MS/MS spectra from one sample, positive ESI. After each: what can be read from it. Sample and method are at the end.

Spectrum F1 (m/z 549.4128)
{"data": [[351.2513, 250], [352.2536, 54], [353.2605, 6], [365.2662, 228, "C20H38NaO4+"], [366.2702, 50], [379.2823, 28], [380.2878, 6], [393.2990, 38, "C24H41O4+"], [394.2997, 11], [407.3140, 10], [461.3617, 33, "C29H49O4+ loss of C2H9NaO2"], [462.3627, 10], [549.4135, 1000, "precursor"]]}
-> Tentative composition C31H58NaO6+. (p = 0.52). RT 6.3 min.

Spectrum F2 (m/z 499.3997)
{"data": [[147.1197, 61], [149.1325, 321, "C11H17+"], [153.1284, 119], [153.1615, 59], [157.1226, 449, "C9H17O2+"], [158.1251, 84], [163.1478, 1000, "C12H19+"], [164.1513, 150], [167.1440, 240], [177.1641, 414, "C13H21+"], [181.1595, 975], [182.1637, 77], [195.1763, 707], [196.1787, 98], [199.1719, 157], [213.1838, 120, "C13H25O2+"], [219.2095, 288, "C16H27+"], [237.1098, 65], [237.2218, 564, "C16H29O+"], [238.2258, 112], [239.2355, 99, "C16H31O+"], [245.2275, 159], [255.2326, 168, "C16H31O2+"], [263.2365, 109, "C18H31O+"], [269.2499, 69], [355.2825, 194, "C21H39O4+"], [496.3721, 73], [497.3756, 94]]}
-> C29H55O6+; most likely C29H54O6 as [M+H]+. No structure assigned. Likely class: Fatty Acyls. (p = 0.81). RT 6.3 min.

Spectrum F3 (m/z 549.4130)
{"data": [[147.1151, 7], [149.1331, 19, "C11H17+"], [153.1297, 7], [163.1503, 7], [167.1423, 17, "C11H19O+"], [185.1540, 12, "C11H21O2+"], [189.1670, 7], [209.0867, 7], [211.0961, 9], [221.1556, 6], [225.1444, 6], [263.2380, 9], [267.1567, 16, "C13H24NaO4+"], [268.1617, 7], [298.3458, 26], [299.0629, 12], [351.2510, 249], [352.2540, 61], [353.2562, 11], [365.2661, 256, "C20H38NaO4+"], [366.2698, 49], [367.2738, 12], [379.2758, 7], [393.2987, 9], [546.3985, 14], [547.3963, 16], [547.4279, 27], [549.4125, 1000, "precursor"]]}
-> Tentative composition C31H58NaO6+. (p = 0.52). RT 6.4 min.

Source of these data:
Acquired on: maXis
Preparation in this study: Chemically synthesized acyl ester mixtures; LC-MS/MS on Bruker maXis HD Q-ToF, Kinetex polar C18 column, water/acetonitrile with 0.1% formic acid gradient, positive mode.
Sample metadata: method: LC-MS/MS, maXis Q-ToF, positive mode; material: synthetic acyl ester mixture with fatty acid C4:0; run type: standard
Dataset: Synthetic mixtures of acyl esters
Repository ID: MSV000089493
